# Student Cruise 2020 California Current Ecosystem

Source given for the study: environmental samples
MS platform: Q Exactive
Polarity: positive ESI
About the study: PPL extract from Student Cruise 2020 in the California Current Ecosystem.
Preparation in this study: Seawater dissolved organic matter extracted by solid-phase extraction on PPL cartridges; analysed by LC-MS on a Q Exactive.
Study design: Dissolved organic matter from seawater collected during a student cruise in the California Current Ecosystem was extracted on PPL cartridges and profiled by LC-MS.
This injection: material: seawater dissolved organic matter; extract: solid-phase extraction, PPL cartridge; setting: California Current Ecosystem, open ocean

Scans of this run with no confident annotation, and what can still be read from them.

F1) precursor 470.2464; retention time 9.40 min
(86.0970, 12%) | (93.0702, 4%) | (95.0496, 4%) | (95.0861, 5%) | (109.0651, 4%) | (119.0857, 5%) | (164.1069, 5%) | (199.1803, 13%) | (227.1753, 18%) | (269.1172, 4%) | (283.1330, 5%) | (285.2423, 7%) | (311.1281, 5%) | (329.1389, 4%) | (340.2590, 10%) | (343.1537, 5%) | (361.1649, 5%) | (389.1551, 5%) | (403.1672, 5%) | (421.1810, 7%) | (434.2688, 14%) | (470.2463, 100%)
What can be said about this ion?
Low-mass fragments fit 164.1069 C10H14NO+, 119.0857 C9H11+, 109.0651 C7H9O+, 95.0861 C7H11+, 95.0496 C6H7O+, 93.0702 C7H9+, 86.0970 C5H12N+. Commonly read as 86.0970 (leucine or isoleucine immonium), though other structures fit. Formula: undetermined. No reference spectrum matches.

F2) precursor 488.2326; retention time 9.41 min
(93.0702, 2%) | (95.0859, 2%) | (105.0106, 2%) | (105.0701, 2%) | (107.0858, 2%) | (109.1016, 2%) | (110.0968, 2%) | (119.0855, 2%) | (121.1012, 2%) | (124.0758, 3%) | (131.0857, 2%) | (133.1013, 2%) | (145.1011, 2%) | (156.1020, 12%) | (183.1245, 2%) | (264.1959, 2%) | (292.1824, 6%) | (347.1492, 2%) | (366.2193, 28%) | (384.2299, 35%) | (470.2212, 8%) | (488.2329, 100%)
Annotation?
Low-mass fragments fit 156.1020 C8H14NO2+, 145.1011 C11H13+, 133.1013 C10H13+, 131.0857 C10H11+, 124.0758 C7H10NO+, 121.1012 C9H13+, 119.0855 C9H11+, 110.0968 C7H12N+, 109.1016 C8H13+, 107.0858 C8H11+, 105.0701 C8H9+, 93.0702 C7H9+. Formula: undetermined. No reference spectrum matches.

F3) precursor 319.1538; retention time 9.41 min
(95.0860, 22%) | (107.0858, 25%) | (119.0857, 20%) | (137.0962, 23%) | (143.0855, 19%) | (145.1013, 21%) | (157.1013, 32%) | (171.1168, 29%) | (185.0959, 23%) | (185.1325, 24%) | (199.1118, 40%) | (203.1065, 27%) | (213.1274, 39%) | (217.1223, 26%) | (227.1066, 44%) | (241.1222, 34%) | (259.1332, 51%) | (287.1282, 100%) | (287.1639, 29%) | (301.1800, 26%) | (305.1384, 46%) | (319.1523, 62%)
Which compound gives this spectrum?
Precursor loses CH4O to 287.1282, C2H4O2 to 259.1332, C6H10O5 to 157.1013. Ranked ion formulas (unconfirmed): C18H23O5+ 0.83. If right, neutral C18H22O5, [M+H]+. If C18H23O5+: fragment formulas: 305.1384 C17H21O5+, 287.1282 C17H19O4+, 259.1332 C16H19O3+, 241.1222 C16H17O2+, 227.1066 C15H15O2+, 217.1223 C14H17O2+, 213.1274 C15H17O+, 203.1065 C13H15O2+, 199.1118 C14H15O+, 185.1325 C14H17+, 185.0959 C13H13O+, 171.1168 C13H15+, 157.1013 C12H13+, 145.1013 C11H13+, 143.0855 C11H11+, 137.0962 C9H13O+, 119.0857 C9H11+, 107.0858 C8H11+, 95.0860 C7H11+. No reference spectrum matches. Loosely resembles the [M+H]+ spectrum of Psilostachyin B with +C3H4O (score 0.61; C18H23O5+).

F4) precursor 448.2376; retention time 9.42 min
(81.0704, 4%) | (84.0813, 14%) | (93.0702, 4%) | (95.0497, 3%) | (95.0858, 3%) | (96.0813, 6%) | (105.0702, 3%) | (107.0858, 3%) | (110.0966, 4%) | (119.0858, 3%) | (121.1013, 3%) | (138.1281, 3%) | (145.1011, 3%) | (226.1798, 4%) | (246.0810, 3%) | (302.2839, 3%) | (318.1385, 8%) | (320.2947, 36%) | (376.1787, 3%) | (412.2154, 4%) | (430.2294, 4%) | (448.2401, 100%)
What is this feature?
Precursor loses H2O to 430.2294. Low-mass fragments fit 145.1011 C11H13+, 138.1281 C9H16N+, 121.1013 C9H13+, 119.0858 C9H11+, 110.0966 C7H12N+, 107.0858 C8H11+, 105.0702 C8H9+, 96.0813 C6H10N+, 95.0858 C7H11+, 95.0497 C6H7O+, 93.0702 C7H9+, 84.0813 C5H10N+, 81.0704 C6H9+. Commonly read as 84.0813 (lysine or pipecolate immonium), though other structures fit. Formula: undetermined. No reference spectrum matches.

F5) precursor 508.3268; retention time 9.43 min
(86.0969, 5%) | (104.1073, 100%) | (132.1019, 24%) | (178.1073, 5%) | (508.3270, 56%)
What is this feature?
Likely CCC=CCC=CCC=CCC=CCC=CCC(=O)OCC(O)COC(OCC[N+](C)(C)C)C(=O)[O-] or a close isomer (C28H45NO7, [M+H]+). (p = 0.71).
Peak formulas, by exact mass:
86.0969 C5H12N+
104.1073 C5H14NO+
132.1019 C6H14NO2+
178.1073 C7H16NO4+
508.3270 precursor
Chance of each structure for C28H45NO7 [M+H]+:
CCC=CCC=CCC=CCC=CCC=CCC(=O)OCC(O)COC(OCC[N+](C)(C)C)C(=O)[O-] 0.71
not listed 0.29

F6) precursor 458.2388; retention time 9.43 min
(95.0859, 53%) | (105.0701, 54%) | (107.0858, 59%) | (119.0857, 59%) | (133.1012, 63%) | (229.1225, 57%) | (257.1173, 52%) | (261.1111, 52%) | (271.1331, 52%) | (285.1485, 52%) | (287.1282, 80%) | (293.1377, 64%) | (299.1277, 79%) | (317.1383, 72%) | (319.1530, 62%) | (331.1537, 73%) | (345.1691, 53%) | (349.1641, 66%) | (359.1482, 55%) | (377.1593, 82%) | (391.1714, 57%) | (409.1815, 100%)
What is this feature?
C22H36NO9+; most likely C22H32O9 as [M+NH4]+. No structure assigned. (p = 0.89).
Peak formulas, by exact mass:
95.0859 C7H11+
105.0701 C8H9+
107.0858 C8H11+
119.0857 C9H11+
133.1012 C10H13+
229.1225 C15H17O2+
377.1593 C20H25O7+

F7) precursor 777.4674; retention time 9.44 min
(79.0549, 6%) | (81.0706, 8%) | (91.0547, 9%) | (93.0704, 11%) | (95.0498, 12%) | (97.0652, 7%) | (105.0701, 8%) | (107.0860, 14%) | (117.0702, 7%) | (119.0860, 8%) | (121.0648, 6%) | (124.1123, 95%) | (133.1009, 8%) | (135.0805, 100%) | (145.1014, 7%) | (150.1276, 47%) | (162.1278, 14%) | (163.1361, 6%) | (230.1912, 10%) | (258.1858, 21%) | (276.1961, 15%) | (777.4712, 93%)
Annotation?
Low-mass fragments fit 162.1278 C11H16N+, 150.1276 C10H16N+, 145.1014 C11H13+, 135.0805 C9H11O+, 124.1123 C8H14N+, 121.0648 C8H9O+, 119.0860 C9H11+, 117.0702 C9H9+, 107.0860 C8H11+, 105.0701 C8H9+, 97.0652 C6H9O+, 95.0498 C6H7O+, 93.0704 C7H9+, 91.0547 C7H7+. Formula: undetermined. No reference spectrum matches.

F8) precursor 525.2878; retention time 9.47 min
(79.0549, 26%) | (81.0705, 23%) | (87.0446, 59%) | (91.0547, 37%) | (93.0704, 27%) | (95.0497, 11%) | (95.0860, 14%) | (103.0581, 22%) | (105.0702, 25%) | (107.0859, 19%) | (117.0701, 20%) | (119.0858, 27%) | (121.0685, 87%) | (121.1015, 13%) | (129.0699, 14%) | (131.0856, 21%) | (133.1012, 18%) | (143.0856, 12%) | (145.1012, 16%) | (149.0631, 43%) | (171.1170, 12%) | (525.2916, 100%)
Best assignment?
Ranked ion formulas (unconfirmed): C28H45O7S+ 0.84. If right, neutral C28H44O7S, [M+H]+. If C28H45O7S+: fragments: 171.1170 C13H15+, 149.0631 C6H13O2S+, 145.1012 C11H13+, 143.0856 C11H11+, 133.1012 C10H13+, 131.0856 C10H11+, 129.0699 C10H9+, 121.1015 C9H13+, 121.0685 C5H13OS+, 119.0858 C9H11+, 117.0701 C9H9+, 107.0859 C8H11+, 105.0702 C8H9+, 103.0581 C5H11S+, 95.0860 C7H11+, 95.0497 C6H7O+, 93.0704 C7H9+, 91.0547 C7H7+, 87.0446 C4H7O2+, 81.0705 C6H9+, 79.0549 C6H7+. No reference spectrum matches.

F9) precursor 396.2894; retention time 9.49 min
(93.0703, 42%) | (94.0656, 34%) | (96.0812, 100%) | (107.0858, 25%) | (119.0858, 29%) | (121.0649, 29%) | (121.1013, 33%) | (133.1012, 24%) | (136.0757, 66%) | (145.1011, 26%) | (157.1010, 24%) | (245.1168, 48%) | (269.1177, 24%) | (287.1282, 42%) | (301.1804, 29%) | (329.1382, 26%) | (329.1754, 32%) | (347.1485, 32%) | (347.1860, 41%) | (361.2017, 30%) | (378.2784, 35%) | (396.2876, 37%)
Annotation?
Low-mass fragments fit 145.1011 C11H13+, 136.0757 C8H10NO+, 133.1012 C10H13+, 121.1013 C9H13+, 121.0649 C8H9O+, 119.0858 C9H11+, 107.0858 C8H11+, 96.0812 C6H10N+, 94.0656 C6H8N+, 93.0703 C7H9+. Commonly read as 136.0757 (tyrosine immonium), though other structures fit. Formula: undetermined. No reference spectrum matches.

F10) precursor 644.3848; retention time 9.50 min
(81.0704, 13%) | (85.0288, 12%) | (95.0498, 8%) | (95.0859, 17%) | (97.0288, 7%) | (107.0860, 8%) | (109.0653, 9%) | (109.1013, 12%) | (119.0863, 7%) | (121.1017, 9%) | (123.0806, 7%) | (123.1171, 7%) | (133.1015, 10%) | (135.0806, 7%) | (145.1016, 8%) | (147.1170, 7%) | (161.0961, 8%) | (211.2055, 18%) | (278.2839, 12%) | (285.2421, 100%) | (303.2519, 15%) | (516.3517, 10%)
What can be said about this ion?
Best ion formula, uncertain: C29H58NO14+.
Peak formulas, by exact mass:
81.0704 C6H9+
85.0288 C4H5O2+
95.0498 C6H7O+
95.0859 C7H11+
97.0288 C5H5O2+
107.0860 C8H11+
109.0653 C7H9O+
109.1013 C8H13+
119.0863 C9H11+
121.1017 C9H13+
123.0806 C8H11O+
123.1171 C9H15+
133.1015 C10H13+
135.0806 C9H11O+
145.1016 C11H13+
147.1170 C11H15+
161.0961 C11H13O+
211.2055 C14H27O+
278.2839 C19H36N+
285.2421 C17H33O3+

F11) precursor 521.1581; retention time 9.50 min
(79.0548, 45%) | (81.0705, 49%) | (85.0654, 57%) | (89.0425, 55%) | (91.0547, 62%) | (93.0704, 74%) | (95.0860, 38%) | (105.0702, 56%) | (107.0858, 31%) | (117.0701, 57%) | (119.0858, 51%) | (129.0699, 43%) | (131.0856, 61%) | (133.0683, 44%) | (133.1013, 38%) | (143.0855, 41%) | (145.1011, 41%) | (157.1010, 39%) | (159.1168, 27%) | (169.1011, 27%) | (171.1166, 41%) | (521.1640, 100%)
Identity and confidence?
Low-mass fragments fit 169.1011 C13H13+, 159.1168 C12H15+, 145.1011 C11H13+, 143.0855 C11H11+, 133.1013 C10H13+, 131.0856 C10H11+, 129.0699 C10H9+, 119.0858 C9H11+, 117.0701 C9H9+, 107.0858 C8H11+, 105.0702 C8H9+, 95.0860 C7H11+, 93.0704 C7H9+, 91.0547 C7H7+, 85.0654 C5H9O+, 81.0705 C6H9+, 79.0548 C6H7+. Commonly read as 91.0547 (benzyl or tropylium), though other structures fit. Ranked ion formulas (unconfirmed): C24H29N2O9S+ 0.39. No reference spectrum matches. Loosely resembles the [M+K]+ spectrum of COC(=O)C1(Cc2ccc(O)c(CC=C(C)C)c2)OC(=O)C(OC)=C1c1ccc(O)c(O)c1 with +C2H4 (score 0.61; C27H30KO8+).

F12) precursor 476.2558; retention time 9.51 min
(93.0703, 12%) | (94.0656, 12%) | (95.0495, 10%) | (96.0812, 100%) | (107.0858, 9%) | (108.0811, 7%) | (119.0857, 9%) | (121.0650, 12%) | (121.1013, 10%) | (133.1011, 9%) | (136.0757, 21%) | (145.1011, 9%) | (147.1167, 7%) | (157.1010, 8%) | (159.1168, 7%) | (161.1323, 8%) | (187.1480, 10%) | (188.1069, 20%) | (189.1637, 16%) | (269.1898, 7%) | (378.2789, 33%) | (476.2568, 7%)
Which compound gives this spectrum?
Low-mass fragments fit 159.1168 C12H15+, 147.1167 C11H15+, 145.1011 C11H13+, 136.0757 C8H10NO+, 133.1011 C10H13+, 121.1013 C9H13+, 121.0650 C8H9O+, 119.0857 C9H11+, 108.0811 C7H10N+, 107.0858 C8H11+, 96.0812 C6H10N+, 95.0495 C6H7O+, 94.0656 C6H8N+, 93.0703 C7H9+. Commonly read as 136.0757 (tyrosine immonium), though other structures fit. Ranked ion formulas (unconfirmed): C26H39NO5P+ 0.35. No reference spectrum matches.

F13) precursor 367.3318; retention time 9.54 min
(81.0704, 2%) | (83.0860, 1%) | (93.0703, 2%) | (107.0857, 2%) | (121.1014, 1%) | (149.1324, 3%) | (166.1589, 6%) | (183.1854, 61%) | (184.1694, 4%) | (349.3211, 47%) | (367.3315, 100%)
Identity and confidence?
[M+H]+ of C22H42N2O2, probably 1,13-diazacyclotetracosane-2,14-dione, O=C1CCCCCCCCCCNC(=O)CCCCCCCCCCN1. Likely class: Lactams. (p = 0.77).
Peak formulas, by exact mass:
149.1324 C11H17+
166.1589 C11H20N+
183.1854 C11H23N2+
184.1694 C11H22NO+
367.3315 precursor
Chance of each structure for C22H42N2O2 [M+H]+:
1,13-diazacyclotetracosane-2,14-dione, O=C1CCCCCCCCCCNC(=O)CCCCCCCCCCN1 0.77
not listed 0.23

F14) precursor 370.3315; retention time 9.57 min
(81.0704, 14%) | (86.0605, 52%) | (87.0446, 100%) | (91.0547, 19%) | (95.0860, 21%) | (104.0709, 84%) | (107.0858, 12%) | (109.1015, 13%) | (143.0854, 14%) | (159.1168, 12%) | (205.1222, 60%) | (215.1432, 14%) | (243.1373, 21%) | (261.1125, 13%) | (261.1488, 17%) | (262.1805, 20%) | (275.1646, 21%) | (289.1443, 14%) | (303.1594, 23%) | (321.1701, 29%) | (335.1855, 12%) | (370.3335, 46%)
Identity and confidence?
C22H44NO3+; most likely C22H43NO3 as [M+H]+. No structure assigned. (p = 0.86).
Peak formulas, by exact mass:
81.0704 C6H9+
86.0605 C4H8NO+
87.0446 C4H7O2+
91.0547 C7H7+
95.0860 C7H11+
104.0709 C4H10NO2+
107.0858 C8H11+
109.1015 C8H13+
143.0854 C11H11+
159.1168 C12H15+
370.3335 precursor

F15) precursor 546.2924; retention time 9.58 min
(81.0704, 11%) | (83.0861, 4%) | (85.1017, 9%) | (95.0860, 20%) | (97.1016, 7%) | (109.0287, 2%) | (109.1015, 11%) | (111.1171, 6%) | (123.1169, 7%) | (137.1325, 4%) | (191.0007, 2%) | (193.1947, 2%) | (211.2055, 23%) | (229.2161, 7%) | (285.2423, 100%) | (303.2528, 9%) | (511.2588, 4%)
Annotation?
Tentatively the lipid SQMG 14:0 (C23H44O11S, [M+NH4]+). (p = 0.67).
Peak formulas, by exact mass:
81.0704 C6H9+
85.1017 C6H13+
95.0860 C7H11+
97.1016 C7H13+
109.1015 C8H13+
111.1171 C8H15+
123.1169 C9H15+
137.1325 C10H17+
211.2055 C14H27O+
229.2161 C14H29O2+
285.2423 C17H33O3+
303.2528 C17H35O4+

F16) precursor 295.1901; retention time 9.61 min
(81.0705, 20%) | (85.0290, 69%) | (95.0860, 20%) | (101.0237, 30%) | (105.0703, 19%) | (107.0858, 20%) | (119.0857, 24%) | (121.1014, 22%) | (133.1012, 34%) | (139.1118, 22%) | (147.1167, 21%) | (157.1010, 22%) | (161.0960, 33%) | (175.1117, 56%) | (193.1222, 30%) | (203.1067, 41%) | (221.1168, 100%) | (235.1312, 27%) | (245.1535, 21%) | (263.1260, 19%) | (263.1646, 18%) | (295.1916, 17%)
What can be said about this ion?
Ion formula C17H27O4+; adduct and structure open. A better scan would help confirm this. (p = 0.98).
Peak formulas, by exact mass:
81.0705 C6H9+
85.0290 C4H5O2+
95.0860 C7H11+
101.0237 C4H5O3+
105.0703 C8H9+
107.0858 C8H11+
119.0857 C9H11+
121.1014 C9H13+
133.1012 C10H13+
139.1118 C9H15O+
147.1167 C11H15+
157.1010 C12H13+
161.0960 C11H13O+
175.1117 C12H15O+
193.1222 C12H17O2+
221.1168 C13H17O3+
245.1535 C16H21O2+
263.1646 C16H23O3+
295.1916 precursor

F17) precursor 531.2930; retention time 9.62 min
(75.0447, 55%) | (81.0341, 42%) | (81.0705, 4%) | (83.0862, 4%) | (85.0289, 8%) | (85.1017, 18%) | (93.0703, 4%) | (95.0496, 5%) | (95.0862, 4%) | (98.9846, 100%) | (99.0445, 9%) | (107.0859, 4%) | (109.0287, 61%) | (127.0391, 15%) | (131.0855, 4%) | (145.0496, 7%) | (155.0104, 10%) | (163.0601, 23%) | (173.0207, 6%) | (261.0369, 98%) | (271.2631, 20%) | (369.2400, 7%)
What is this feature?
Tentatively the lipid LPI O-14:0 (C23H47O11P, [M+H]+). (p = 0.66).
Peak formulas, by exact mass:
75.0447 C3H7O2+
81.0341 C5H5O+
81.0705 C6H9+
83.0862 C6H11+
85.0289 C4H5O2+
85.1017 C6H13+
93.0703 C7H9+
95.0496 C6H7O+
95.0862 C7H11+
98.9846 H4O4P+
99.0445 C5H7O2+
109.0287 C6H5O2+
127.0391 C6H7O3+
145.0496 C6H9O4+
155.0104 C3H8O5P+
163.0601 C6H11O5+
173.0207 C3H10O6P+
261.0369 C6H14O9P+
271.2631 C17H35O2+
369.2400 C17H38O6P+

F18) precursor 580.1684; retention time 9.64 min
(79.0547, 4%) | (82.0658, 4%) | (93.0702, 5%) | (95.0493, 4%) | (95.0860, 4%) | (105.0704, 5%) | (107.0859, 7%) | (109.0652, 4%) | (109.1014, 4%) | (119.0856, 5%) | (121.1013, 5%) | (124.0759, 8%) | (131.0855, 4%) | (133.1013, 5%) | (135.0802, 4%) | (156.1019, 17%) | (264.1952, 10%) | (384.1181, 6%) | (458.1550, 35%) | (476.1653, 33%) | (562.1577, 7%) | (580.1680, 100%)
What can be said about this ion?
Low-mass fragments fit 156.1019 C8H14NO2+, 133.1013 C10H13+, 131.0855 C10H11+, 124.0759 C7H10NO+, 121.1013 C9H13+, 119.0856 C9H11+, 109.1014 C8H13+, 109.0652 C7H9O+, 107.0859 C8H11+, 105.0704 C8H9+, 95.0860 C7H11+, 95.0493 C6H7O+, 93.0702 C7H9+, 82.0658 C5H8N+, 79.0547 C6H7+. Formula: undetermined. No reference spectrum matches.

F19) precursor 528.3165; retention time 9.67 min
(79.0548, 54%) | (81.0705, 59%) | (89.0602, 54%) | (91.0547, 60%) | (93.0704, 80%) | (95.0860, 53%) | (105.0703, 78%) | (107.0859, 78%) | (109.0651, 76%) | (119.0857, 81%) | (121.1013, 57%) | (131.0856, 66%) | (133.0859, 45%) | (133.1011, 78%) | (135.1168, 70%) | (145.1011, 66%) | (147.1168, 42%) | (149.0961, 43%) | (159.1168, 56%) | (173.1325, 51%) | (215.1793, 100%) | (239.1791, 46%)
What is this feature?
Best ion formula, uncertain: C27H46NO9+. (p = 0.60).
Peak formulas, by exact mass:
79.0548 C6H7+
81.0705 C6H9+
89.0602 C4H9O2+
91.0547 C7H7+
93.0704 C7H9+
95.0860 C7H11+
105.0703 C8H9+
107.0859 C8H11+
109.0651 C7H9O+
119.0857 C9H11+
121.1013 C9H13+
131.0856 C10H11+
133.0859 C6H13O3+
133.1011 C10H13+
135.1168 C10H15+
145.1011 C11H13+
147.1168 C11H15+
149.0961 C10H13O+
159.1168 C12H15+
173.1325 C13H17+
215.1793 C16H23+
239.1791 C18H23+

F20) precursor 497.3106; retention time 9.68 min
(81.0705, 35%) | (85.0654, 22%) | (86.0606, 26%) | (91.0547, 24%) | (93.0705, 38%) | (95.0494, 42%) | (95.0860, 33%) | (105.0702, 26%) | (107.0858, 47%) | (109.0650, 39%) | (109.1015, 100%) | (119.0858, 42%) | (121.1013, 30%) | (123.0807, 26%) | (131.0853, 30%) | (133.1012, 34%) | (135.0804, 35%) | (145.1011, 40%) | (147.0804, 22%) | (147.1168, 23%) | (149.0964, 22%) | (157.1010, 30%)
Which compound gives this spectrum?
C27H45O8+; most likely C27H44O8 as [M+H]+. No structure assigned. (p = 0.80).
Peak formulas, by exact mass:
81.0705 C6H9+
85.0654 C5H9O+
91.0547 C7H7+
93.0705 C7H9+
95.0494 C6H7O+
95.0860 C7H11+
105.0702 C8H9+
107.0858 C8H11+
109.0650 C7H9O+
109.1015 C8H13+
119.0858 C9H11+
121.1013 C9H13+
123.0807 C8H11O+
131.0853 C10H11+
133.1012 C10H13+
135.0804 C9H11O+
145.1011 C11H13+
147.0804 C10H11O+
147.1168 C11H15+
149.0964 C10H13O+
157.1010 C12H13+

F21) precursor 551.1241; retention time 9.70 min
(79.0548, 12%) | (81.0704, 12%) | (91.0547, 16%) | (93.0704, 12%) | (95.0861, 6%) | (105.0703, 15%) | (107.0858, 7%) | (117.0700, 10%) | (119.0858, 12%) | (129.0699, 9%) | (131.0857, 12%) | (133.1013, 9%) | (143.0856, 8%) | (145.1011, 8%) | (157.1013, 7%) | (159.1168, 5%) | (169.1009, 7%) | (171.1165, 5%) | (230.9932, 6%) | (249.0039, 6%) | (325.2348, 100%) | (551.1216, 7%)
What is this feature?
Low-mass fragments fit 159.1168 C12H15+, 157.1013 C12H13+, 145.1011 C11H13+, 143.0856 C11H11+, 133.1013 C10H13+, 131.0857 C10H11+, 129.0699 C10H9+, 119.0858 C9H11+, 117.0700 C9H9+, 107.0858 C8H11+, 105.0703 C8H9+, 95.0861 C7H11+, 93.0704 C7H9+, 91.0547 C7H7+, 81.0704 C6H9+, 79.0548 C6H7+. Commonly read as 91.0547 (benzyl or tropylium), though other structures fit. Formula: undetermined. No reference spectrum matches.

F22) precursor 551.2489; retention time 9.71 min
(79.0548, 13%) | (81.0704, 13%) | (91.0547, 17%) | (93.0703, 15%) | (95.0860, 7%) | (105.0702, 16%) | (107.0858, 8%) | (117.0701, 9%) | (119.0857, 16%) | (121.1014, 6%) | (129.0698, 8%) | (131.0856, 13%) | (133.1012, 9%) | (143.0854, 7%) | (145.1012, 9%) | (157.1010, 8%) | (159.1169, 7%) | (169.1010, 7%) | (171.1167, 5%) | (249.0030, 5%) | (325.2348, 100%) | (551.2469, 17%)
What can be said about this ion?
Tentatively the lipid SQMG 14:0 (C23H44O11S, [M+Na]+). (p = 0.67).
Peak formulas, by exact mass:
79.0548 C6H7+
81.0704 C6H9+
91.0547 C7H7+
93.0703 C7H9+
95.0860 C7H11+
105.0702 C8H9+
107.0858 C8H11+
117.0701 C9H9+
119.0857 C9H11+
121.1014 C9H13+
129.0698 C10H9+
131.0856 C10H11+
133.1012 C10H13+
143.0854 C11H11+
145.1012 C11H13+
157.1010 C12H13+
159.1169 C12H15+
169.1010 C13H13+
171.1167 C13H15+
325.2348 C17H34NaO4+
551.2469 precursor
